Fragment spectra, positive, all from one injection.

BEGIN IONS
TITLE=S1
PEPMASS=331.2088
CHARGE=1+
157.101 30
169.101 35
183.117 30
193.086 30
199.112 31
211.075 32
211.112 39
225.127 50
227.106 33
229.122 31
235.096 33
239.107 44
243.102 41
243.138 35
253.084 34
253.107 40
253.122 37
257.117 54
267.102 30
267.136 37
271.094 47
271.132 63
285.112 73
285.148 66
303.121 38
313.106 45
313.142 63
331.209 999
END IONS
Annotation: The ion is C15H32NaO6+. This ion alone may not settle the call. It comes off at 311 s.

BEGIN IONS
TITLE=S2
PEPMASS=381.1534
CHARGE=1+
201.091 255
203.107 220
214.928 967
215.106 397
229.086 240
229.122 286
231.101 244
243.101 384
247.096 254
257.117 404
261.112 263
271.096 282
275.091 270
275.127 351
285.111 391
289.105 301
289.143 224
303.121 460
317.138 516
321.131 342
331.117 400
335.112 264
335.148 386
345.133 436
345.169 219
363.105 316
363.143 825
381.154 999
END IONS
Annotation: Likely formula C19H24O8 ([M+H]+, ion C19H25O8+). Estimated probability 0.85. It comes off at 314 s.
Annotated peaks: 381.154 C19H25O8+ precursor; 345.133 C19H21O6+ loss of 2 H2O; 317.138 C18H21O5+ loss of CH2O2 + H2O; 289.143 C17H21O4+ loss of C2H4O4; 275.091 C15H15O5+ loss of C4H10O3; 271.096 C16H15O4+ loss of C3H10O4; 261.112 C15H17O4+ loss of C4H8O4; 257.117 C16H17O3+ loss of C3H8O5; 247.096 C14H15O4+ loss of C5H10O4; 243.101 C15H15O3+ loss of C4H10O5; 231.101 C14H15O3+ loss of C5H10O5; 229.122 C15H17O2+ loss of C4H8O6; 229.086 C14H13O3+ loss of C5H12O5; 215.106 C14H15O2+ loss of C5H10O6; 203.107 C13H15O2+ loss of C6H10O6; 201.091 C13H13O2+ loss of C6H12O6

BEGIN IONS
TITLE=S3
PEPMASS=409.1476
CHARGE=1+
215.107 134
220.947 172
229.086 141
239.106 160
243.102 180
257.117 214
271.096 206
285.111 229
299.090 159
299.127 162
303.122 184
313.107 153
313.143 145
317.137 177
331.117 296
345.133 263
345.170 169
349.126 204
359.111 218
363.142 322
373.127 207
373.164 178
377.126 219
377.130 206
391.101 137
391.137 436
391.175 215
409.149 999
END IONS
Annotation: Mass differences fit H2O to 391.137, 2 H2O to 373.127, CH2O2 to 363.142, CH2O2 + H2O to 345.133. It comes off at 316 s.

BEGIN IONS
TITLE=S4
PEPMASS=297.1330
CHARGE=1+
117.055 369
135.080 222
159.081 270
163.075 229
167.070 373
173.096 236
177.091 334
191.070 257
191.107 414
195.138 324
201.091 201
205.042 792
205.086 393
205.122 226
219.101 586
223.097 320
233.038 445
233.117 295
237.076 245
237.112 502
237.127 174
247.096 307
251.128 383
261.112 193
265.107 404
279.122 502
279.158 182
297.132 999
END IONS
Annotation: Mass differences fit H2O to 279.122, CH4O to 265.107, CH2O2 to 251.128, C2H4O2 to 237.112. Low-mass fragments fit 173.096 C12H13O+, 135.080 C9H11O+, 117.055 C5H9O3+. It comes off at 321 s.

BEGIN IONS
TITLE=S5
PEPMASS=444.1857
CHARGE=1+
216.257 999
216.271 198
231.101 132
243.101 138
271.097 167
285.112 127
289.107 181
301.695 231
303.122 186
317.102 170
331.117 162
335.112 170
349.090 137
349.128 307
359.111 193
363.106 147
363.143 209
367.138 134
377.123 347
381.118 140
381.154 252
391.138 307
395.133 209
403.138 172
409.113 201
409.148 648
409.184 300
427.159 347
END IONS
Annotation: Likely formula C20H26O10 ([M+NH4]+, ion C20H30NO10+). It comes off at 323 s.

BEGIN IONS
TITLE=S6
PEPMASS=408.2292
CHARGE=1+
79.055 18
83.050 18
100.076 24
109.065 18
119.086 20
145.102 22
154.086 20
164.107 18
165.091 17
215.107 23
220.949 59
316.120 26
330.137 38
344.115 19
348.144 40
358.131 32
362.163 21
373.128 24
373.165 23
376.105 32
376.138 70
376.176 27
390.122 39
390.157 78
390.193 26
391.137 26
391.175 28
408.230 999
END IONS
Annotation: Low-mass fragments fit 165.091 C10H13O2+, 164.107 C10H14NO+, 154.086 C8H12NO2+, 145.102 C11H13+, 119.086 C9H11+, 109.065 C7H9O+, 100.076 C5H10NO+. It comes off at 324 s.

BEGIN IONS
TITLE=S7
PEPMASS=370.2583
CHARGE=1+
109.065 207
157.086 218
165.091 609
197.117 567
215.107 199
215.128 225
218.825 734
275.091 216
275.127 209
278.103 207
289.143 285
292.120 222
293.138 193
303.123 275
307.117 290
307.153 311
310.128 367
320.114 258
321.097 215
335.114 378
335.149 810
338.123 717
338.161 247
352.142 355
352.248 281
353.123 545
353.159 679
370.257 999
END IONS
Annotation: Best ion formula, uncertain: C20H36NO5+. This spectrum alone may not be enough to confirm it. Much of the strong signal is not assigned to this ion. It comes off at 325 s.

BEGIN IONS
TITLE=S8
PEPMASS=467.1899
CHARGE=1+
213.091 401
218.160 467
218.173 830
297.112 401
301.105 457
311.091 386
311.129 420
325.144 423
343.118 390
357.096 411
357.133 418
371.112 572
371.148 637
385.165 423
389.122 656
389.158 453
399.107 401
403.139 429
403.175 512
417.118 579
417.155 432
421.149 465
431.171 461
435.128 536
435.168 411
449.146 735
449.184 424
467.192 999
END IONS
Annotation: The ion is C23H31O10+. It comes off at 326 s.

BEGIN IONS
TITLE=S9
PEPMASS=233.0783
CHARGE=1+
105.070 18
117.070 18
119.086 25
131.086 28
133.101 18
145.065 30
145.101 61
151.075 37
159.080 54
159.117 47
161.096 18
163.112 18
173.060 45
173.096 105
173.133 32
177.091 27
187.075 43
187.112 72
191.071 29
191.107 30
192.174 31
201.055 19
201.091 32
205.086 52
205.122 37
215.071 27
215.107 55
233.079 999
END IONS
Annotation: The ion is C11H14NaO4+. This ion alone may not settle the call. It comes off at 326 s.

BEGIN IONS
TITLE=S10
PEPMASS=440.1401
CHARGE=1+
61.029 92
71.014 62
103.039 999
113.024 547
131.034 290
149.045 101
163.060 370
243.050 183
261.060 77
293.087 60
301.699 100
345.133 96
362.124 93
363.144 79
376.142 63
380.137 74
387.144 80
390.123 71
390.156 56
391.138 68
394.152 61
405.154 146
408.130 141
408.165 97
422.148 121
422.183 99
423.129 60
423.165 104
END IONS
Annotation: Likely formula C16H22O13 ([M+NH4]+, ion C16H26NO13+). Estimated probability 0.86. It comes off at 327 s.
Annotated peaks: 293.087 C11H17O9+ loss of C5H9NO4; 261.060 C10H13O8+ loss of C6H13NO5; 243.050 C10H11O7+ loss of C6H15NO6; 163.060 C6H11O5+; 149.045 C5H9O5+; 131.034 C5H7O4+; 113.024 C5H5O3+; 103.039 C4H7O3+; 71.014 C3H3O2+; 61.029 C2H5O2+

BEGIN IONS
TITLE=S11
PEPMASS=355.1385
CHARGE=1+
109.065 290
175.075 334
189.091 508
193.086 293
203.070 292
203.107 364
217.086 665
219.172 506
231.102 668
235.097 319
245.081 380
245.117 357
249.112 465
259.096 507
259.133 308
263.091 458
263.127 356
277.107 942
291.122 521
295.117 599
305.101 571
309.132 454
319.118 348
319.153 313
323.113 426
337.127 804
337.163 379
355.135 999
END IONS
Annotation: Mass differences fit CH4O to 323.113, 2 H2O to 319.118, C2H4O2 to 295.117, C6H12O6 to 175.075. Low-mass fragments fit 109.065 C7H9O+. It comes off at 328 s.

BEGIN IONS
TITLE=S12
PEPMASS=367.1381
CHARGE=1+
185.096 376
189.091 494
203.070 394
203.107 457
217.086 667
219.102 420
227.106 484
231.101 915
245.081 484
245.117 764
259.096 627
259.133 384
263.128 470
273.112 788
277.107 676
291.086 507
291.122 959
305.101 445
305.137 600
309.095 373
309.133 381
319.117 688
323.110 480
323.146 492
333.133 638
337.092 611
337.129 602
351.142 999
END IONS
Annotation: Best ion formula, uncertain: C18H23O8+. Estimated probability 0.72. It comes off at 329 s.
Annotated peaks: 337.129 C17H21O7+ loss of CH2O; 337.092 C16H17O8+ loss of C2H6; 309.133 C16H21O6+ loss of C2H2O2; 291.086 C15H15O6+ loss of C3H8O2; 277.107 C15H17O5+ loss of C3H6O3; 263.128 C15H19O4+ loss of C3H4O4; 259.133 C16H19O3+ loss of C2H4O5; 259.096 C15H15O4+ loss of C3H8O4; 245.117 C15H17O3+ loss of C3H6O5; 245.081 C14H13O4+ loss of C4H10O4; 231.101 C14H15O3+ loss of C4H8O5; 227.106 C15H15O2+ loss of C3H8O6; 219.102 C13H15O3+ loss of C5H8O5; 217.086 C13H13O3+ loss of C5H10O5; 203.107 C13H15O2+ loss of C5H8O6; 203.070 C12H11O3+ loss of C6H12O5; 189.091 C12H13O2+ loss of C6H10O6; 185.096 C13H13O+ loss of C5H10O7

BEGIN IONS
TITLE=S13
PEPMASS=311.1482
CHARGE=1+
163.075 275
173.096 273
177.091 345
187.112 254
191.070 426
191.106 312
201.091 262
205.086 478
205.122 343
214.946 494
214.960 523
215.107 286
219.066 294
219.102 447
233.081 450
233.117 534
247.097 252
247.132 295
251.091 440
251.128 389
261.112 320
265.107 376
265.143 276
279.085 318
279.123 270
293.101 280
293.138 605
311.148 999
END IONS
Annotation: Best ion formula, uncertain: C16H23O6+. Estimated probability 0.84. It comes off at 330 s.
Annotated peaks: 311.148 C16H23O6+ precursor; 293.138 C16H21O5+ loss of H2O; 279.123 C15H19O5+ loss of CH4O; 265.143 C15H21O4+ loss of CH2O2; 265.107 C14H17O5+ loss of C2H6O; 261.112 C15H17O4+ loss of CH6O2; 251.128 C14H19O4+ loss of C2H4O2; 251.091 C13H15O5+ loss of C3H8O; 247.132 C15H19O3+ loss of CH2O2 + H2O; 247.097 C14H15O4+ loss of C2H8O2; 233.117 C14H17O3+ loss of C2H6O3; 233.081 C13H13O4+ loss of C3H10O2; 219.102 C13H15O3+ loss of C3H8O3; 215.107 C14H15O2+ loss of C2H8O4; 205.122 C13H17O2+ loss of C3H6O4; 205.086 C12H13O3+ loss of C4H10O3; 201.091 C13H13O2+ loss of C3H10O4; 191.106 C12H15O2+ loss of C4H8O4; 191.070 C11H11O3+ loss of C5H12O3; 187.112 C13H15O+ loss of C3H8O5; 177.091 C11H13O2+ loss of C5H10O4; 173.096 C12H13O+ loss of C4H10O5; 163.075 C10H11O2+ loss of C6H12O4

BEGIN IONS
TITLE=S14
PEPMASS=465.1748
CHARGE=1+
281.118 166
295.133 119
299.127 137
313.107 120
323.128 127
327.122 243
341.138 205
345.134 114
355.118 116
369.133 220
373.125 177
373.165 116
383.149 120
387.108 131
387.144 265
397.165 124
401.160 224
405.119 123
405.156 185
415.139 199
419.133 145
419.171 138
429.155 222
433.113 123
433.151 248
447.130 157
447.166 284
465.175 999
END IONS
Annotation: Likely formula C23H28O10 ([M+H]+, ion C23H29O10+). Estimated probability 0.78. It comes off at 330 s.
Annotated peaks: 465.175 C23H29O10+ precursor; 447.166 C23H27O9+ loss of H2O; 433.151 C22H25O9+ loss of CH4O; 429.155 C23H25O8+ loss of 2 H2O; 419.171 C22H27O8+ loss of CH2O2; 419.133 C21H23O9+ loss of C2H6O; 415.139 C22H23O8+ loss of CH6O2; 405.156 C21H25O8+ loss of C2H4O2; 405.119 C20H21O9+ loss of C3H8O; 401.160 C22H25O7+ loss of CH2O2 + H2O; 387.144 C21H23O7+ loss of C2H6O3; 387.108 C20H19O8+ loss of C3H10O2; 383.149 C22H23O6+ loss of CH6O4; 373.165 C21H25O6+ loss of C2H4O4; 355.118 C20H19O6+ loss of C3H10O4; 345.134 C19H21O6+ loss of C4H8O4; 323.128 C20H19O4+ loss of C3H10O6; 299.127 C18H19O4+ loss of C5H10O6; 295.133 C19H19O3+ loss of C4H10O7; 281.118 C18H17O3+ loss of C5H12O7

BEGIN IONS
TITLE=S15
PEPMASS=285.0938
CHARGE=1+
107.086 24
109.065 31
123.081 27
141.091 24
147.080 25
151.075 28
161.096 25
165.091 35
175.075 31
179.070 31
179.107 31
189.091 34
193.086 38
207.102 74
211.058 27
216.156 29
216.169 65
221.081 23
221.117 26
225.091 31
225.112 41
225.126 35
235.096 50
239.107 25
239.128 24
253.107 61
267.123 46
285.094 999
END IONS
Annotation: Low-mass fragments fit 147.080 C10H11O+, 141.091 C8H13O2+, 123.081 C8H11O+, 109.065 C7H9O+, 107.086 C8H11+. It comes off at 331 s.

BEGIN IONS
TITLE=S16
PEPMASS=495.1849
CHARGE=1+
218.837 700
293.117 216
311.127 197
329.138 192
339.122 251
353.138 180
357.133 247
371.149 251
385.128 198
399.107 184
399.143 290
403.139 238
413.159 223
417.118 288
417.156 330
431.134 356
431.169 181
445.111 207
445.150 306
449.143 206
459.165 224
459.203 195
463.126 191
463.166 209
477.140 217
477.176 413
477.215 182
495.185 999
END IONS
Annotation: Mass differences fit H2O to 477.176, 2 H2O to 459.165, CH2O2 + H2O to 431.169. It comes off at 332 s.

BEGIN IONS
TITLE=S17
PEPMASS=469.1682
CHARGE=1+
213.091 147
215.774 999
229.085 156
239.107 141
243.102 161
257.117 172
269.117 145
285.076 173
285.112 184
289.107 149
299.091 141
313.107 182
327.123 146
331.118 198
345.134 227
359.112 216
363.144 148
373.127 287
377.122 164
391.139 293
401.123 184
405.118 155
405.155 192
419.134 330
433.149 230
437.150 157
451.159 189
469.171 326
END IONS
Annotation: Mass differences fit H2O to 451.159, 2 H2O to 433.149, C6H12O6 to 289.107. It comes off at 332 s.

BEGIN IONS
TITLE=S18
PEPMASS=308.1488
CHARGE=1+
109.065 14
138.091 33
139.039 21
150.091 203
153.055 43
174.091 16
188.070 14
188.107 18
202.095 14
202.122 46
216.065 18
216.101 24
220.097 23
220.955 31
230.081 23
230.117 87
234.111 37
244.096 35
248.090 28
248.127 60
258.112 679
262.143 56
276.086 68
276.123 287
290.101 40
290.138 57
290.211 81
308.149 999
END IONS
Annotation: Likely formula C16H21NO5 ([M+H]+, ion C16H22NO5+). Estimated probability 0.89. It comes off at 333 s.
Annotated peaks: 308.149 C16H22NO5+ precursor; 276.123 C15H18NO4+ loss of CH4O; 258.112 C15H16NO3+ loss of CH6O2; 230.117 C14H16NO2+ loss of C2H6O3; 202.122 C13H16NO+ loss of C3H6O4; 153.055 C8H9O3+ loss of C8H13NO2; 150.091 C9H12NO+ loss of C7H10O4; 138.091 C8H12NO+ loss of C8H10O4

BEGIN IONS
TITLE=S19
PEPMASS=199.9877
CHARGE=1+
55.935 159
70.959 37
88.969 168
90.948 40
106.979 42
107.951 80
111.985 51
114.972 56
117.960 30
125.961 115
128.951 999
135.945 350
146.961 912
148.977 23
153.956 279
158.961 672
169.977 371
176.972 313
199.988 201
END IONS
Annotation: Likely inorganic or metal-containing ion. Estimated probability 0.80. It comes off at 335 s.

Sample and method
Species named by the depositors: Synechococcus and Environmental
Instrument: Q-Exactive HF
Preparation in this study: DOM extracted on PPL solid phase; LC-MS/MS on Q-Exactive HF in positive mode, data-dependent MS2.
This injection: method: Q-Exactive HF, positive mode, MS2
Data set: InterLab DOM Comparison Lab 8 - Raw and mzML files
